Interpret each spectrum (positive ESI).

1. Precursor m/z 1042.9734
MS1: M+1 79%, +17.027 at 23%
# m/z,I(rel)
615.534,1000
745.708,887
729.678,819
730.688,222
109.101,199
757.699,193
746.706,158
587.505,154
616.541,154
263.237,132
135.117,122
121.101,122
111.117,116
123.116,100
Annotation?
Ion formula probably C67H128NO6+. RT = 22.0 min CE 30.

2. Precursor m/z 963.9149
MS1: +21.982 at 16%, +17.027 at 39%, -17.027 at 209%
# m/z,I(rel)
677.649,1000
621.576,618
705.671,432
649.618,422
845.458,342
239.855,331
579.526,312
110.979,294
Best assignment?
Ion formula probably C61H120NO6+. What was isolated is the M+1 isotope of that ion. RT = 22.0 min CE 30.

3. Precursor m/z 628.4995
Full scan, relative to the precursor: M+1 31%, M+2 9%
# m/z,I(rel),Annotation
133.086,1000,C6H13O3+
89.060,843,C4H9O2+
177.112,300,C8H17O4+
415.255,139,
183.105,127,C13H13N+•
89.921,122,
275.314,114,
Best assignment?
Tentatively CCCCCCCCCCCCCCOCCOCCOCCOCCOCCOCCOCCOCCOCCO or a related isomer (C32H66O10, [M+NH4]+). Class: Organooxygen compounds. (p = 0.65). RT = 22.0 min CE 30.
Possible structures for C32H66O10 [M+NH4]+ (probability): CCCCCCCCCCCCCCOCCOCCOCCOCCOCCOCCOCCOCCOCCO: 65% | other: 35%

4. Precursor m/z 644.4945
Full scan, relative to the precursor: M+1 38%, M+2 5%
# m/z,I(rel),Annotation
133.086,1000,C6H13O3+
89.059,996,C4H9O2+
177.112,199,C8H17O4+
244.955,148,
431.674,146,
276.303,141,
498.796,140,
243.820,135,
464.740,132,
307.072,129,
Identity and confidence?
C32H70NO11+; most likely C32H66O11 as [M+NH4]+. No structure assigned. A better scan would help confirm this. (p = 0.83). RT = 22.0 min CE 30.
Possible structures for C32H66O11 [M+NH4]+ (probability): CCCCCCCCCCCCOCCOCCOCCOCCOCCOCCOCCOCCOCCOCCO: 42% | CCCCCCOCCOCCOCCOCCOCCOCCOCCOCCOCCOCCOCCCCCC: 7% | other: 51%

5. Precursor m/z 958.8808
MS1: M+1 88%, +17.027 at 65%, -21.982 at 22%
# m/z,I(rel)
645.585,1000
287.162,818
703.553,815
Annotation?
Ion formula probably C61H116NO6+. A better scan would help confirm this. RT = 22.0 min CE 30.

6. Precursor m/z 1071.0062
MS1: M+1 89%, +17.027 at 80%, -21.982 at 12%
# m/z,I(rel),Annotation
328.228,1000,C21H30NO2+
350.204,962,
What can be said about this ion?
Ion formula probably C69H132NO6+. Class: Glycerolipids. A better scan would help confirm this. (p = 0.83). RT = 22.0 min CE 30.

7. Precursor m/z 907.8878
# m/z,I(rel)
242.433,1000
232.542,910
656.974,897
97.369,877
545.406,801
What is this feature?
Ion formula probably C58H116NO5+. What was isolated is the M+1 isotope of that ion. The spectrum may be mixed. RT = 22.0 min CE 30.

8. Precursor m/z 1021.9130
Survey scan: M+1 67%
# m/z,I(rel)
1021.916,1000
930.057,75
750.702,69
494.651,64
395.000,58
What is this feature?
Ion formula C65H122NaO6+; adduct and structure open. Another ion of the same compound would help confirm this. RT = 22.0 min CE 30.

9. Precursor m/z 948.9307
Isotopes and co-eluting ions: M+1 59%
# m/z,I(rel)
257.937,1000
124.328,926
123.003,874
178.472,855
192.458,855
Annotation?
Ion formula C61H122NO5+; adduct and structure open. A better scan would help confirm this. Much of the strong signal is not assigned to this ion. RT = 22.0 min CE 30.

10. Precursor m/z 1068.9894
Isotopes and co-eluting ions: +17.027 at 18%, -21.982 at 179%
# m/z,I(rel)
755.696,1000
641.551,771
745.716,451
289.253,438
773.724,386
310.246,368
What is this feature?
Ion formula probably C69H130NO6+. RT = 22.0 min CE 30.

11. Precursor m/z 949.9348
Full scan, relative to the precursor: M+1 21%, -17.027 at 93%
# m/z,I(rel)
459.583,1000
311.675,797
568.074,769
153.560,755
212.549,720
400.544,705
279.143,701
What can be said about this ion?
Ion formula probably C61H122NO5+. What was isolated is the M+1 isotope of that ion. RT = 22.0 min CE 30.

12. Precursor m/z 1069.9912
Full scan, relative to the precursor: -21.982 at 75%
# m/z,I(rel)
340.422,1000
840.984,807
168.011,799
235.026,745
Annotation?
Ion formula probably C69H130NO6+. What was isolated is the M+1 isotope of that ion. RT = 22.0 min CE 30.

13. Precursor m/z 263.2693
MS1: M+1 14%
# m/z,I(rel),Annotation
132.138,1000,C7H18NO+
146.154,155,C8H20NO+
118.123,54,C6H16NO+
128.670,50,
147.572,46,
54.294,44,
Annotation?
Ion formula probably C14H35N2O2+. A better scan would help confirm this. (p = 0.73). RT = 22.0 min CE 30.

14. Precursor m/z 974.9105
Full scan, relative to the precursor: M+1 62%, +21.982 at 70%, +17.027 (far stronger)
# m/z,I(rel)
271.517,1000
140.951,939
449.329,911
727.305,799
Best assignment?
Ion formula probably C62H120NO6+. A better scan would help confirm this. Much of the strong signal is not assigned to this ion. RT = 22.0 min CE 30.

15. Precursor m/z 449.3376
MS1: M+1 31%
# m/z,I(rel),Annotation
59.060,1000,C2H7N2+
88.111,249,C5H14N+
189.891,236,
181.013,225,
309.116,212,
Best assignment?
Ion formula probably C26H45N2O4+. A better scan would help confirm this. (p = 0.78). RT = 22.0 min CE 30.

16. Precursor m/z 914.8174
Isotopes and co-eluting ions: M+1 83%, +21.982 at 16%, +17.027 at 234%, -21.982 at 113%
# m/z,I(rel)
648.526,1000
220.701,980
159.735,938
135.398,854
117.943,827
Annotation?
Ion formula probably C58H108NO6+. A better scan would help confirm this. Much of the strong signal is not assigned to this ion. RT = 22.0 min CE 30.

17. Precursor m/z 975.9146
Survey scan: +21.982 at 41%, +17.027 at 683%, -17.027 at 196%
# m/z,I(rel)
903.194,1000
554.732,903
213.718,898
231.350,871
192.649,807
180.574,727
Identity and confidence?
Ion formula probably C62H120NO6+. What was isolated is the M+1 isotope of that ion. RT = 22.0 min CE 30.

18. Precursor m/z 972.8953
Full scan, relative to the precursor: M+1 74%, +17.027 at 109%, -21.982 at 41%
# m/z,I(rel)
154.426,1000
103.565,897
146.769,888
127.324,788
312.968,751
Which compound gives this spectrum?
Ion formula probably C62H118NO6+. A better scan would help confirm this. Much of the strong signal is not assigned to this ion. RT = 22.0 min CE 30.

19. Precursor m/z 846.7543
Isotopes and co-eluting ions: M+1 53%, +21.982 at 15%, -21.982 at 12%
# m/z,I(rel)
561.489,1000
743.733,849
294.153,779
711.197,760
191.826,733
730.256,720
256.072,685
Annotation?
Ion formula probably C53H100NO6+. Much of the strong signal is not assigned to this ion. RT = 22.0 min CE 30.

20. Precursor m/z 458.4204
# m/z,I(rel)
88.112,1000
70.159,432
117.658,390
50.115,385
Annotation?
Ion formula probably C27H56NO4+. A better scan would help confirm this. Much of the strong signal is not assigned to this ion. The spectrum may be mixed. RT = 22.0 min CE 30.

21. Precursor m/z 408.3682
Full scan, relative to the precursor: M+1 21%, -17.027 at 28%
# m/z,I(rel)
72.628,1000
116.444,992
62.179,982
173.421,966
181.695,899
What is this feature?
Ion formula probably C22H50NO5+. A better scan would help confirm this. Much of the strong signal is not assigned to this ion. RT = 22.0 min CE 30.

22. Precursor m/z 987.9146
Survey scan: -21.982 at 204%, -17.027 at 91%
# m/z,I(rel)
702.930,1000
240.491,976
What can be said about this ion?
Ion formula probably C63H120NO6+. What was isolated is the M+1 isotope of that ion. RT = 22.0 min CE 30.

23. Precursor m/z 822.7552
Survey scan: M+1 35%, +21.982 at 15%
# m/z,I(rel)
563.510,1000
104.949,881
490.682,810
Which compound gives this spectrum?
Ion formula probably C51H100NO6+. A better scan would help confirm this. RT = 22.0 min CE 30.

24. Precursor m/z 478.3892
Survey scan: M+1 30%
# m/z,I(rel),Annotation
88.112,1000,C5H14N+
What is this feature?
Ion formula C29H52NO4+; adduct and structure open. Class: Steroids and steroid derivatives. A better scan would help confirm this. (p = 0.91). RT = 22.1 min CE 30.

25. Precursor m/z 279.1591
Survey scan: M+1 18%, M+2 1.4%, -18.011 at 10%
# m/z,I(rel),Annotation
149.023,1000,C8H5O3+
57.070,55,C4H9+
266.131,38,
253.124,38,
Best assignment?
C16H23O4+; most likely C16H22O4 as [M+H]+. No structure assigned. Class: Benzene and substituted derivatives. (p = 0.75). RT = 22.1 min CE 30.
Possible structures for C16H22O4 [M+H]+ (probability): Dibutyl phthalate, CCCCOC(=O)c1ccccc1C(=O)OCCCC: 26% | Diisobutyl phthalate, CC(C)COC(=O)c1ccccc1C(=O)OCC(C)C: 16% | Octyl hydrogen phthalate, CCCCCCCCOC(=O)c1ccccc1C(=O)O: 3% | other: 55%

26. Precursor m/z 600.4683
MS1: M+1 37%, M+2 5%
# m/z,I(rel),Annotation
133.086,1000,C6H13O3+
89.060,829,C4H9O2+
177.113,284,C8H17O4+
528.905,119,
109.052,111,
Which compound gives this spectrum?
[M+NH4]+ of C30H62O10; probably Polidocanol, CCCCCCCCCCCCOCCOCCOCCOCCOCCOCCOCCOCCOCCO or a near isomer. Class: Organooxygen compounds. (p = 0.82). RT = 22.1 min CE 30.
Possible structures for C30H62O10 [M+NH4]+ (probability): Polidocanol, CCCCCCCCCCCCOCCOCCOCCOCCOCCOCCOCCOCCOCCO: 82% | other: 18%

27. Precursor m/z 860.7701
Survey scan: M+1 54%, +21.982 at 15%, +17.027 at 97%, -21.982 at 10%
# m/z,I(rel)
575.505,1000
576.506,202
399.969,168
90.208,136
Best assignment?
Ion formula C54H102NO6+; adduct and structure open. RT = 22.1 min CE 30.

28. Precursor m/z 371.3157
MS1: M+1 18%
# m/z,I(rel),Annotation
129.055,1000,C6H9O3+
88.112,534,
111.044,437,C6H7O2+
55.935,297,
203.787,289,
57.070,289,C4H9+
What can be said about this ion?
Ion formula probably C22H43O4+. (p = 0.89). RT = 22.1 min CE 30.

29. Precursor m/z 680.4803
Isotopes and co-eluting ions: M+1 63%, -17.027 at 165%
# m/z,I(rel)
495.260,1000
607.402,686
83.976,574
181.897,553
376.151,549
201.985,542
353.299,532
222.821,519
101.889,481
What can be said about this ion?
Ion formula probably C42H67NO4P+. A better scan would help confirm this. Much of the strong signal is not assigned to this ion. RT = 22.1 min CE 30.

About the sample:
Organism: Caenorhabditis elegans
Mass spectrometer: Thermo Orbitrap ID-X Tribrid
Study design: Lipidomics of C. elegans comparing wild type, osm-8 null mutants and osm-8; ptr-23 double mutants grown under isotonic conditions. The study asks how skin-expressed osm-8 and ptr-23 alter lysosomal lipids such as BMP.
Medium: NGM plates with OP50, 51 mM NaCl
Method: positive mode lipidomics, C18
Genotype: wild type
Material: whole worms (day 1 adults)
Time: day 1 adult
Dataset: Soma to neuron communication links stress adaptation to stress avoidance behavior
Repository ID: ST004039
